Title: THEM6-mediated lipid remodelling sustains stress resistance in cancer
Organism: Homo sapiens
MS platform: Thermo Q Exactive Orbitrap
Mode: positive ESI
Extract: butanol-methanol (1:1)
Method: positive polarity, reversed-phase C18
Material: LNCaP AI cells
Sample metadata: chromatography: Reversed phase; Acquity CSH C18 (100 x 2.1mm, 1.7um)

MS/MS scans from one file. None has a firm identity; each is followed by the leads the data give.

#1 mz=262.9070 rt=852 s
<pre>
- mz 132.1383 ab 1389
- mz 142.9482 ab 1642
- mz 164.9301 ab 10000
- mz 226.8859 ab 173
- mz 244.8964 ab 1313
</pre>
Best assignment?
Likely inorganic or metal-containing ion.

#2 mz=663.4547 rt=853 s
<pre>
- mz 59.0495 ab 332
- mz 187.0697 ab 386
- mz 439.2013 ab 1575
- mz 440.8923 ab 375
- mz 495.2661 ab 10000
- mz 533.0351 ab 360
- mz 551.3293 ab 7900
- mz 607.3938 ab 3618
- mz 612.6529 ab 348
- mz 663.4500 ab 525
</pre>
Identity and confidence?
[M+H]+ of C42H63O4P, probably Tris(2,4-di-tert-butylphenyl)phosphate, CC(C)(C)c1ccc(OP(=O)(Oc2ccc(C(C)(C)C)cc2C(C)(C)C)Oc2ccc(C(C)(C)C)cc2C(C)(C)C)c(C(C)(C)C)c1. Class: Organic phosphoric acids and derivatives.
Fragment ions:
  495.2661 C30H40O4P+
  551.3293 C34H48O4P+
  663.4500 precursor
Candidates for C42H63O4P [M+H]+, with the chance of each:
  Tris(2,4-di-tert-butylphenyl)phosphate, CC(C)(C)c1ccc(OP(=O)(Oc2ccc(C(C)(C)C)cc2C(C)(C)C)Oc2ccc(C(C)(C)C)cc2C(C)(C)C)c(C(C)(C)C)c1 (80%)
  tris(3,5-ditert-butylphenyl) phosphate, CC(C)(C)c1cc(OP(=O)(Oc2cc(C(C)(C)C)cc(C(C)(C)C)c2)Oc2cc(C(C)(C)C)cc(C(C)(C)C)c2)cc(C(C)(C)C)c1 (4%)
  not listed (16%)

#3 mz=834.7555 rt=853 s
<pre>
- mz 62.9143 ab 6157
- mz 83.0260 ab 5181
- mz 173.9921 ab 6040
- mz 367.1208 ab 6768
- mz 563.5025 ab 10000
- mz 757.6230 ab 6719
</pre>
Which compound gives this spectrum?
Ion formula probably C52H100NO6+.

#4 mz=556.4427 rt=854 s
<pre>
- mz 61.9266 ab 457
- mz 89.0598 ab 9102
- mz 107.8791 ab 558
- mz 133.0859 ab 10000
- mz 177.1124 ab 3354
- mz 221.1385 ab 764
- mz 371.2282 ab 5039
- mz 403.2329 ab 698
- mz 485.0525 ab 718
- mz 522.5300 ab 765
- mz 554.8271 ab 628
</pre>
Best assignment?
Likely Octaethylene glycol monododecyl ether, CCCCCCCCCCCCOCCOCCOCCOCCOCCOCCOCCOCCO or a close isomer (C28H58O9, [M+NH4]+). Class: Organooxygen compounds.
Fragment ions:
  89.0598 C4H9O2+
  133.0859 C6H13O3+
  177.1124 C8H17O4+
  221.1385 C10H21O5+
  371.2282 C16H35O9+
Candidates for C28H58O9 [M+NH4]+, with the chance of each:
  Octaethylene glycol monododecyl ether, CCCCCCCCCCCCOCCOCCOCCOCCOCCOCCOCCOCCO (74%)
  not listed (26%)

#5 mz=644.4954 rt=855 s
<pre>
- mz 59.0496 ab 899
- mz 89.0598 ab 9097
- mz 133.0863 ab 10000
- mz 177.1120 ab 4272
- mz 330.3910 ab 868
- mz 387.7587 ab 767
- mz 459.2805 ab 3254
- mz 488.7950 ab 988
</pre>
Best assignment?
Likely formula C32H66O11 ([M+NH4]+, ion C32H70NO11+).
Fragment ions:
  59.0496 C3H7O+
  89.0598 C4H9O2+
  133.0863 C6H13O3+
  177.1120 C8H17O4+
  459.2805 C20H43O11+
Candidates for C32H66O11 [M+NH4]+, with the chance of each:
  CCCCCCCCCCCCOCCOCCOCCOCCOCCOCCOCCOCCOCCOCCO (37%)
  CC(C)CC(C)CC(CC(C)C)OCCOCCOCCOCCOCCOCCOCCOCCOCCOCCO (6%)
  CCCCCCCCCCC(C)OCCOCCOCCOCCOCCOCCOCCOCCOCCOCCO (in silico) (4%)
  not listed (53%)

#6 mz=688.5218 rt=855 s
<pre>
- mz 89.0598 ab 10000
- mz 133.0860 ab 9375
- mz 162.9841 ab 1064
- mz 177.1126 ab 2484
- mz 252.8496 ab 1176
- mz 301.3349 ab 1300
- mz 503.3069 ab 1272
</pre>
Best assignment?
Likely formula C34H70O12 ([M+NH4]+, ion C34H74NO12+). Class: Organooxygen compounds.
Fragment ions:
  89.0598 C4H9O2+
  133.0860 C6H13O3+
  177.1126 C8H17O4+
  503.3069 C22H47O12+
Candidates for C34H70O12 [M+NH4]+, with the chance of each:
  CCCCCCCCCCCCOCCOCCOCCOCCOCCOCCOCCOCCOCCOCCOCCO (36%)
  CCCCCCCCCCC(C)OCCOCCOCCOCCOCCOCCOCCOCCOCCOCCOCCO (in silico) (4%)
  not listed (60%)

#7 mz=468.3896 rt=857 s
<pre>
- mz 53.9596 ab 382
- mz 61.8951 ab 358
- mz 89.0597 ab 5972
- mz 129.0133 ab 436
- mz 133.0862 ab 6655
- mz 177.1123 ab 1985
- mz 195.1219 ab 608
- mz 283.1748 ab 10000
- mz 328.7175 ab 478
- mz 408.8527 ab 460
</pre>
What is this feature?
Likely formula C24H50O7 ([M+NH4]+, ion C24H54NO7+). Class: Organooxygen compounds.
Fragment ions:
  195.1219 C8H19O5+
  283.1748 C12H27O7+
Candidates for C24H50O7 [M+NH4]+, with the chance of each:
  Hexaethylene glycol monododecyl ether, CCCCCCCCCCCCOCCOCCOCCOCCOCCOCCO (38%)
  CCCCCCCCCCC(C)OCCOCCOCCOCCOCCOCCO (in silico) (5%)
  not listed (57%)

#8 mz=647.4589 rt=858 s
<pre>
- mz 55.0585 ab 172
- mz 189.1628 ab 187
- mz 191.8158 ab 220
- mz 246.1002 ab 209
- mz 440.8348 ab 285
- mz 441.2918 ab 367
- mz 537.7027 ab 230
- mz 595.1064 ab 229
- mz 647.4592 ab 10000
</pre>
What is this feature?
Ion formula C42H64O3P+; adduct and structure open. This scan alone may not settle the call.

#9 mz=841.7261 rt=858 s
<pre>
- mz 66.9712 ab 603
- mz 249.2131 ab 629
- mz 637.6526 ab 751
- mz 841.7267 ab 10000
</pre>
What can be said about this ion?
Ion formula C52H98NaO6+; adduct and structure open. Another ion of the same compound would help confirm this.

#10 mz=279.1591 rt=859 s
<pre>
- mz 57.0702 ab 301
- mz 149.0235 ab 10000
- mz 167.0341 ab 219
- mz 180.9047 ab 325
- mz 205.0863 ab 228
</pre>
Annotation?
Likely formula C16H22O4 ([M+H]+, ion C16H23O4+). Class: Benzene and substituted derivatives.
Fragment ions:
  149.0235 C8H5O3+
Candidates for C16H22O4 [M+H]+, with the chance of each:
  Dibutyl phthalate, CCCCOC(=O)c1ccccc1C(=O)OCCCC (47%)
  Octyl hydrogen phthalate, CCCCCCCCOC(=O)c1ccccc1C(=O)O (10%)
  Diisobutyl phthalate, CC(C)COC(=O)c1ccccc1C(=O)OCC(C)C (5%)
  Butyl isobutyl phthalate, CCCCOC(=O)c1ccccc1C(=O)OCC(C)C (5%)
  not listed (33%)

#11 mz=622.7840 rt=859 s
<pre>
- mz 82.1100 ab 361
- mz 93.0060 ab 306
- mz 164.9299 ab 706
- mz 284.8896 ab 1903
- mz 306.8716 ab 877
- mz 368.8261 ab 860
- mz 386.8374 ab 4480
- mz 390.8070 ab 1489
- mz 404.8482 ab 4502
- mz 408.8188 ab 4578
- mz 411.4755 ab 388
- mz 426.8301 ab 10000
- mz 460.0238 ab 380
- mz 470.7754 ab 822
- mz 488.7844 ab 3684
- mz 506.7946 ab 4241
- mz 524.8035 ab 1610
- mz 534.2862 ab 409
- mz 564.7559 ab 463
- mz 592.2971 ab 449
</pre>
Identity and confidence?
Likely inorganic or metal-containing ion.

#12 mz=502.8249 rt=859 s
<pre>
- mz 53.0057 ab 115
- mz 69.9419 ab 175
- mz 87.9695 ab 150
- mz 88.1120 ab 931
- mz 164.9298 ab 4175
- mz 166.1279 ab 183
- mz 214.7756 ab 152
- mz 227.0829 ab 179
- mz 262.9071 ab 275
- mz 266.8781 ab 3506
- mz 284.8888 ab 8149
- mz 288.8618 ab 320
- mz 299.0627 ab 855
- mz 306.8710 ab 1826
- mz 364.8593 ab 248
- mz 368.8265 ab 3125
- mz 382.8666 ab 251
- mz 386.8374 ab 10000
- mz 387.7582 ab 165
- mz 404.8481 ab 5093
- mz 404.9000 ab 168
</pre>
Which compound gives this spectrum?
Likely inorganic or metal-containing ion.

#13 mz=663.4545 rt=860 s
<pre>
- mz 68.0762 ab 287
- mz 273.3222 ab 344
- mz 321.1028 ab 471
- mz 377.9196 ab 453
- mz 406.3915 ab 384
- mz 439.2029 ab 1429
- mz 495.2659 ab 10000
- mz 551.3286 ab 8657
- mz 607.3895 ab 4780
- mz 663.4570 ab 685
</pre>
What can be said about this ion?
[M+H]+ of C42H63O4P, probably Tris(2,4-di-tert-butylphenyl)phosphate, CC(C)(C)c1ccc(OP(=O)(Oc2ccc(C(C)(C)C)cc2C(C)(C)C)Oc2ccc(C(C)(C)C)cc2C(C)(C)C)c(C(C)(C)C)c1. Class: Organic phosphoric acids and derivatives.
Fragment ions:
  439.2029 C26H32O4P+
  495.2659 C30H40O4P+
  551.3286 C34H48O4P+
  607.3895 C38H56O4P+
  663.4570 precursor
Candidates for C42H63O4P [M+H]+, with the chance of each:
  Tris(2,4-di-tert-butylphenyl)phosphate, CC(C)(C)c1ccc(OP(=O)(Oc2ccc(C(C)(C)C)cc2C(C)(C)C)Oc2ccc(C(C)(C)C)cc2C(C)(C)C)c(C(C)(C)C)c1 (80%)
  tris(3,5-ditert-butylphenyl) phosphate, CC(C)(C)c1cc(OP(=O)(Oc2cc(C(C)(C)C)cc(C(C)(C)C)c2)Oc2cc(C(C)(C)C)cc(C(C)(C)C)c2)cc(C(C)(C)C)c1 (4%)
  not listed (16%)

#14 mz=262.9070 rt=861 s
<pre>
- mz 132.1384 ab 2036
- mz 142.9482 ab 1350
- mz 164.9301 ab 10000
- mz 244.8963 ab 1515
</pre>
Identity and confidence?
Likely inorganic or metal-containing ion.

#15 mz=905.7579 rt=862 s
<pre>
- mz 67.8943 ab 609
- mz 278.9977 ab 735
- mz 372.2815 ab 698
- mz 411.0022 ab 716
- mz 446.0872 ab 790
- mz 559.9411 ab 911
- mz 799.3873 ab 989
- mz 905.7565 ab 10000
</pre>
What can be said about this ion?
Ion formula C57H102NaO6+; adduct and structure open. Another ion of the same compound would help confirm this.
